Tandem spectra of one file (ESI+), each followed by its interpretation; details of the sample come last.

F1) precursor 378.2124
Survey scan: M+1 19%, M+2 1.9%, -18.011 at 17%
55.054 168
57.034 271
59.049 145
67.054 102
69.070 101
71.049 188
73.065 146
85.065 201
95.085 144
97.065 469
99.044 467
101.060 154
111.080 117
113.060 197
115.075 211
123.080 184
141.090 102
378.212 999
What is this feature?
C17H32NO8+; most likely C17H28O8 as [M+NH4]+. No structure assigned. tR 10.6 min. Collision energy 32.
Peaks: 55.054 C4H7+; 57.034 C3H5O+; 59.049 C3H7O+; 67.054 C5H7+; 69.070 C5H9+; 71.049 C4H7O+; 73.065 C4H9O+; 85.065 C5H9O+; 95.085 C7H11+; 97.065 C6H9O+; 99.044 C5H7O2+; 101.060 C5H9O2+; 111.080 C7H11O+; 113.060 C6H9O2+; 115.075 C6H11O2+; 141.090 C8H13O2+; 378.212 C17H32NO8+ precursor
Possible structures for C17H28O8 [M+NH4]+ (probability): C(OCC(COCC1CO1)(COCC1CO1)COCC1CO1)C1CO1 0.11; not listed 0.89

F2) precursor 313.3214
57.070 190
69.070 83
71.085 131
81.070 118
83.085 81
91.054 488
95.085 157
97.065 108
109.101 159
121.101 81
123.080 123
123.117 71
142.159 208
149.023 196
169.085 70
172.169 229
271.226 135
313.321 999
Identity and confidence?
Best ion formula, uncertain: C19H41N2O+. The call may need more than this one scan. The spectrum may be mixed. tR 11.2 min. Collision energy 32.
Peaks: 57.070 C4H9+; 69.070 C5H9+; 71.085 C5H11+; 81.070 C6H9+; 83.085 C6H11+; 91.054 C7H7+; 95.085 C7H11+; 97.065 C6H9O+; 109.101 C8H13+; 142.159 C9H20N+; 172.169 C10H22NO+; 313.321 C19H41N2O+ precursor
Possible structures for C19H40N2O [M+H]+ (probability): N-[3-(dimethylamino)propyl]tetradecanamide, CCCCCCCCCCCCCC(=O)NCCCN(C)C 0.45; not listed 0.55

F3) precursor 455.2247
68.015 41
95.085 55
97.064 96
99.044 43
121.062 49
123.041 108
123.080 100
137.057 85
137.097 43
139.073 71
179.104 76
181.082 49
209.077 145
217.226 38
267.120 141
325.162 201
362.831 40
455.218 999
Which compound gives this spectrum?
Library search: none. Formula: undetermined. Small ions: 137.097 C9H13O+, 99.044 C5H7O2+, 95.085 C7H11+. The spectrum may be mixed. tR 14.5 min. Collision energy 32.

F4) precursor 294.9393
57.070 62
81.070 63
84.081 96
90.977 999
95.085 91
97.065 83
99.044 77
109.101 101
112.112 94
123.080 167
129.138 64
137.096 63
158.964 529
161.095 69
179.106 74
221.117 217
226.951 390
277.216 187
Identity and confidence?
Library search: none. Formula: undetermined. Small ions: 84.081 C5H10N+, 81.070 C6H9+, 57.070 C4H9+. The spectrum may be mixed. tR 12.2 min. Collision energy 32.

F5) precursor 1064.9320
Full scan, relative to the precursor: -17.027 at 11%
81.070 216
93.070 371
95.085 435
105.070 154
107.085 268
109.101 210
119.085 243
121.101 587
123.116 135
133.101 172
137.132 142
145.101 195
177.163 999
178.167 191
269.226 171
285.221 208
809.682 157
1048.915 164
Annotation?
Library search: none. Formula: undetermined. Small ions: 145.101 C11H13+, 137.132 C10H17+, 133.101 C10H13+, 119.085 C9H11+, 109.101 C8H13+, 107.085 C8H11+, 105.070 C8H9+, 95.085 C7H11+, 93.070 C7H9+, 81.070 C6H9+. tR 10.6 min. Collision energy 32.

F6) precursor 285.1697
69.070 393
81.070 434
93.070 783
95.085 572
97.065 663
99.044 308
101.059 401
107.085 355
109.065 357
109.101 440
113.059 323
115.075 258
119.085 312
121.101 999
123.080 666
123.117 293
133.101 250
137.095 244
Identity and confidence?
C15H25O5+; most likely C15H24O5 as [M+H]+. No structure assigned. The spectrum may be mixed. tR 11.6 min. Collision energy 32.
Peaks: 69.070 C5H9+; 81.070 C6H9+; 93.070 C7H9+; 95.085 C7H11+; 97.065 C6H9O+; 99.044 C5H7O2+; 101.059 C5H9O2+; 107.085 C8H11+; 109.065 C7H9O+; 109.101 C8H13+; 113.059 C6H9O2+; 115.075 C6H11O2+; 119.085 C9H11+; 133.101 C10H13+; 137.095 C9H13O+

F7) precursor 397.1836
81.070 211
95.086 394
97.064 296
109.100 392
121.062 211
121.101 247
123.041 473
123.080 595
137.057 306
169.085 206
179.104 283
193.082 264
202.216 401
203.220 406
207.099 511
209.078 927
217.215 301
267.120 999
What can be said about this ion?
C18H30NaO8+; most likely C18H30O8 as [M+Na]+. No structure assigned. This scan alone may not settle the call. The spectrum may be mixed. tR 12.4 min. Collision energy 32.
Peaks: 81.070 C6H9+; 95.086 C7H11+; 97.064 C6H9O+; 109.100 C8H13+; 121.062 C6H10NaO+; 123.041 C5H8NaO2+; 137.057 C6H10NaO2+; 169.085 C9H13O3+; 179.104 C9H16NaO2+; 193.082 C9H14NaO3+; 207.099 C10H16NaO3+; 209.078 C9H14NaO4+; 267.120 C12H20NaO5+

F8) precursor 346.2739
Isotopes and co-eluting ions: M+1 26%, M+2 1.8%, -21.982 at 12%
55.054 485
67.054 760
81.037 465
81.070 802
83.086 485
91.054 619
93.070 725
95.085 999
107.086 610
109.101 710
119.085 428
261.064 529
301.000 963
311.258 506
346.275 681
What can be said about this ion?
Best ion formula, uncertain: C22H36NO2+. tR 14.9 min. Collision energy 32.
Peaks: 55.054 C4H7+; 67.054 C5H7+; 81.070 C6H9+; 83.086 C6H11+; 91.054 C7H7+; 93.070 C7H9+; 95.085 C7H11+; 107.086 C8H11+; 109.101 C8H13+; 119.085 C9H11+; 346.275 C22H36NO2+ precursor

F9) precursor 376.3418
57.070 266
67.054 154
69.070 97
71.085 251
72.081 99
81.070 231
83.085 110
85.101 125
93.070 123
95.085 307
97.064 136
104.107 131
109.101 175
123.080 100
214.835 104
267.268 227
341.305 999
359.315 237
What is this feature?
Probably MG 18:0, C21H42O4, as [M+NH4]+. The spectrum may be mixed. tR 14.7 min. Collision energy 32.
Peaks: 57.070 C4H9+; 67.054 C5H7+; 69.070 C5H9+; 71.085 C5H11+; 81.070 C6H9+; 83.085 C6H11+; 85.101 C6H13+; 93.070 C7H9+; 95.085 C7H11+; 97.064 C6H9O+; 109.101 C8H13+; 267.268 C18H35O+; 341.305 C21H41O3+ loss of H2O + NH3; 359.315 C21H43O4+ loss of NH3

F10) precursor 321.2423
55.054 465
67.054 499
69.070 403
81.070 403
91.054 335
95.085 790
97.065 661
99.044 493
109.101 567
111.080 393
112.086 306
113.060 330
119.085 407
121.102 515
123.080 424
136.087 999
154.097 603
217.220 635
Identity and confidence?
C20H33O3+; most likely C20H32O3 as [M+H]+. No structure assigned. The spectrum may be mixed. tR 14.6 min. Collision energy 32.
Peaks: 55.054 C4H7+; 67.054 C5H7+; 69.070 C5H9+; 81.070 C6H9+; 91.054 C7H7+; 95.085 C7H11+; 97.065 C6H9O+; 99.044 C5H7O2+; 109.101 C8H13+; 111.080 C7H11O+; 113.060 C6H9O2+; 119.085 C9H11+
Possible structures for C20H32O3 [M+H]+ (probability): CC1=CC(=O)CC2C1(C)CCC(C)C2(C)CCC(C)CC(=O)O 0.07; 6-Oxocativic acid, CC1=CC(=O)C2C(C)(C)CCCC2(C)C1CCC(C)CC(=O)O 0.05; not listed 0.88

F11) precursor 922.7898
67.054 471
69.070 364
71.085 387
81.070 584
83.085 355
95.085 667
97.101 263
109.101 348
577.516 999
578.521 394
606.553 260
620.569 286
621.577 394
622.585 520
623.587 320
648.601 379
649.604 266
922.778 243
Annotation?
Best ion formula, uncertain: C59H104NO6+. The spectrum may be mixed. tR 10.5 min. Collision energy 32.
Peaks: 67.054 C5H7+; 69.070 C5H9+; 71.085 C5H11+; 81.070 C6H9+; 83.085 C6H11+; 95.085 C7H11+; 97.101 C7H13+; 109.101 C8H13+; 577.516 C37H69O4+; 621.577 C40H77O4+; 922.778 C59H104NO6+ precursor

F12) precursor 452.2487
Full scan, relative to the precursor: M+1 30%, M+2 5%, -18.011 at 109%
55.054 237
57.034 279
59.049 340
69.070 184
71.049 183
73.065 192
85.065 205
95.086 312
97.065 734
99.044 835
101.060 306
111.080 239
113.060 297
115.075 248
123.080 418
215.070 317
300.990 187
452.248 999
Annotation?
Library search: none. Candidate ion formulas, none certain: C20H38NO10+ 0.47. Small ions: 95.086 C7H11+, 73.065 C4H9O+, 69.070 C5H9+, 59.049 C3H7O+, 57.034 C3H5O+, 55.054 C4H7+. tR 13.4 min. Collision energy 32.

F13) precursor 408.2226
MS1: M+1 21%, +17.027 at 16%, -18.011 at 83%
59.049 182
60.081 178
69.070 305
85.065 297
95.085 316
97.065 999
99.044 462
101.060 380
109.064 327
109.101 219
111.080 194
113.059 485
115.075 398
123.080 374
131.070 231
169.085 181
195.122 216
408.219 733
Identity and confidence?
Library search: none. Candidate ion formulas, none certain: C18H34NO9+ 0.74. Assuming C18H34NO9+: fragments: 195.122 C8H19O5+, 169.085 C9H13O3+, 131.070 C6H11O3+, 115.075 C6H11O2+, 113.059 C6H9O2+, 111.080 C7H11O+, 109.101 C8H13+, 109.064 C7H9O+, 101.060 C5H9O2+, 99.044 C5H7O2+, 97.065 C6H9O+, 95.085 C7H11+, 85.065 C5H9O+, 69.070 C5H9+, 59.049 C3H7O+. tR 11.3 min. Collision energy 32.

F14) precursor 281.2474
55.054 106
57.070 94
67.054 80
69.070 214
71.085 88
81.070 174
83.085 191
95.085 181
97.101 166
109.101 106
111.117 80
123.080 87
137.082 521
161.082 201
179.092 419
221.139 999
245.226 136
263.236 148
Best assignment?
Composition C18H33O2+; not identified further. Some main peaks are unassigned, so the spectrum may be mixed. The spectrum may be mixed. tR 14.9 min. Collision energy 32.

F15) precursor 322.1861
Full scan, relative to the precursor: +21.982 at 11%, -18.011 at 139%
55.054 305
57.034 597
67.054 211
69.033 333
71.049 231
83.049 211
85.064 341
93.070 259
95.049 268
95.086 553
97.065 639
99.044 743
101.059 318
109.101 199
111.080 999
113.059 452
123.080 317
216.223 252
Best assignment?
C14H28NO7+; most likely C14H24O7 as [M+NH4]+. No structure assigned. tR 14.4 min. Collision energy 32.
Peaks: 55.054 C4H7+; 57.034 C3H5O+; 67.054 C5H7+; 69.033 C4H5O+; 71.049 C4H7O+; 83.049 C5H7O+; 85.064 C5H9O+; 93.070 C7H9+; 95.049 C6H7O+; 95.086 C7H11+; 97.065 C6H9O+; 99.044 C5H7O2+; 101.059 C5H9O2+; 109.101 C8H13+; 111.080 C7H11O+; 113.059 C6H9O2+

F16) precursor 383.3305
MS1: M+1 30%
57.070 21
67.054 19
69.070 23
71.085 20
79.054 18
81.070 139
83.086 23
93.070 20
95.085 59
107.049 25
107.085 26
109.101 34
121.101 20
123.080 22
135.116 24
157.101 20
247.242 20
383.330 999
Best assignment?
Tentatively 3,5-cholestadien-7-one, CC(C)CCCC(C)C1CCC2C3C(=O)C=C4C=CCCC4(C)C3CCC12C or a related isomer (C27H42O, [M+H]+). Class: Steroids and steroid derivatives. tR 14.9 min. Collision energy 32.
Peaks: 57.070 C4H9+; 67.054 C5H7+; 69.070 C5H9+; 71.085 C5H11+; 79.054 C6H7+; 81.070 C6H9+; 83.086 C6H11+; 93.070 C7H9+; 95.085 C7H11+; 107.049 C7H7O+; 107.085 C8H11+; 109.101 C8H13+; 135.116 C10H15+; 157.101 C12H13+; 247.242 C18H31+; 383.330 C27H43O+ precursor
Possible structures for C27H42O [M+H]+ (probability): 3,5-cholestadien-7-one, CC(C)CCCC(C)C1CCC2C3C(=O)C=C4C=CCCC4(C)C3CCC12C 0.41; CC(C)CCCC(C)C1CCC2C3=CC=C4CC(=O)CCC4(C)C3CCC21C 0.20; CC(C)CCCC(C)C1CCC2C3=CC(=O)C4CC=CCC4(C)C3CCC21C 0.06; not listed 0.33

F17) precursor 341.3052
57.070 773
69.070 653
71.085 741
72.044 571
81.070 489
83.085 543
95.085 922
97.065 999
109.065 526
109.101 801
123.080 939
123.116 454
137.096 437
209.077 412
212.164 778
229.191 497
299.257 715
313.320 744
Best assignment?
Best ion formula, uncertain: C21H41O3+. May be an in-source fragment. The spectrum may be mixed. tR 12.0 min. Collision energy 32.
Peaks: 57.070 C4H9+; 69.070 C5H9+; 71.085 C5H11+; 81.070 C6H9+; 83.085 C6H11+; 95.085 C7H11+; 97.065 C6H9O+; 109.065 C7H9O+; 109.101 C8H13+; 137.096 C9H13O+; 299.257 C18H35O3+ loss of C3H6

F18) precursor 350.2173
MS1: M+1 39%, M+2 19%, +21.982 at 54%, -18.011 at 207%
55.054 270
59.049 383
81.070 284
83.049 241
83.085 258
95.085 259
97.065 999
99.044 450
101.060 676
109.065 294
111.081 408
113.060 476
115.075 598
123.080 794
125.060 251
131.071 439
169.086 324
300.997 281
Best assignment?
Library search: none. Candidate ion formulas, none certain: C16H32NO7+ 0.75. Assuming C16H32NO7+: fragments: 169.086 C9H13O3+, 131.071 C6H11O3+, 125.060 C7H9O2+, 115.075 C6H11O2+, 113.060 C6H9O2+, 111.081 C7H11O+, 109.065 C7H9O+, 101.060 C5H9O2+, 99.044 C5H7O2+, 97.065 C6H9O+, 95.085 C7H11+, 83.085 C6H11+, 83.049 C5H7O+, 81.070 C6H9+, 59.049 C3H7O+, 55.054 C4H7+. tR 13.8 min. Collision energy 32.

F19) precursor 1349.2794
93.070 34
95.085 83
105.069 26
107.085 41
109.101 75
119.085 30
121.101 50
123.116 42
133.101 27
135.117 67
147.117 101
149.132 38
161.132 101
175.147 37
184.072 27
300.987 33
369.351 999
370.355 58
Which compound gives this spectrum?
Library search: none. Formula: undetermined. Small ions: 161.132 C12H17+, 147.117 C11H15+, 135.117 C10H15+, 109.101 C8H13+, 95.085 C7H11+. tR 10.5 min. Collision energy 32.

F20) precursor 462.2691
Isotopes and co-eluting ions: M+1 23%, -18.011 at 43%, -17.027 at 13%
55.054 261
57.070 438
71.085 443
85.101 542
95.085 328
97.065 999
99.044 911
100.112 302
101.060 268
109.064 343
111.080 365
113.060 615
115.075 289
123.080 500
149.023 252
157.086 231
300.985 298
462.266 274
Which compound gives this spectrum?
Best ion formula, uncertain: C26H40NO4S+. The call may need more than this one scan. tR 13.3 min. Collision energy 32.
Peaks: 55.054 C4H7+; 57.070 C4H9+; 71.085 C5H11+; 85.101 C6H13+; 95.085 C7H11+; 97.065 C6H9O+; 99.044 C5H7O2+; 100.112 C6H14N+; 101.060 C5H9O2+; 109.064 C7H9O+; 111.080 C7H11O+; 113.060 C6H9O2+; 115.075 C6H11O2+; 149.023 C8H5O3+; 157.086 C8H13O3+; 462.266 C26H40NO4S+ precursor

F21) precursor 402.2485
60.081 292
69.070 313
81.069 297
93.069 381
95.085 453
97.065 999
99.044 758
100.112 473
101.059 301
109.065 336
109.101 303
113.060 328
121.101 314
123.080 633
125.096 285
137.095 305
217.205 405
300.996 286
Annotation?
Best ion formula, uncertain: C20H36NO7+. The spectrum may be mixed. tR 12.6 min. Collision energy 32.
Peaks: 69.070 C5H9+; 81.069 C6H9+; 93.069 C7H9+; 95.085 C7H11+; 97.065 C6H9O+; 99.044 C5H7O2+; 101.059 C5H9O2+; 109.065 C7H9O+; 109.101 C8H13+; 113.060 C6H9O2+; 125.096 C8H13O+; 137.095 C9H13O+

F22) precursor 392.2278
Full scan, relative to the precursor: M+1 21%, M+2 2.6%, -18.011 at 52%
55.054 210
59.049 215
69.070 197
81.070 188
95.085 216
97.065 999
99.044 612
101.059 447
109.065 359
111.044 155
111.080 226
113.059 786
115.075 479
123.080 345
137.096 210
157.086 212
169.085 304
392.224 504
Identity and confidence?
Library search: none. Candidate ion formulas, none certain: C18H34NO8+ 0.78; C22H34NO3S+ 0.15. Assuming C18H34NO8+: fragments: 169.085 C9H13O3+, 157.086 C8H13O3+, 137.096 C9H13O+, 115.075 C6H11O2+, 113.059 C6H9O2+, 111.080 C7H11O+, 111.044 C6H7O2+, 109.065 C7H9O+, 101.059 C5H9O2+, 99.044 C5H7O2+, 97.065 C6H9O+, 95.085 C7H11+, 81.070 C6H9+, 69.070 C5H9+, 59.049 C3H7O+, 55.054 C4H7+. tR 14.1 min. Collision energy 32.

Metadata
Sample origin: Mus musculus
Instrument: Thermo Q Exactive HF hybrid Orbitrap
Medium: standard chow diet
Material: liver
Dataset: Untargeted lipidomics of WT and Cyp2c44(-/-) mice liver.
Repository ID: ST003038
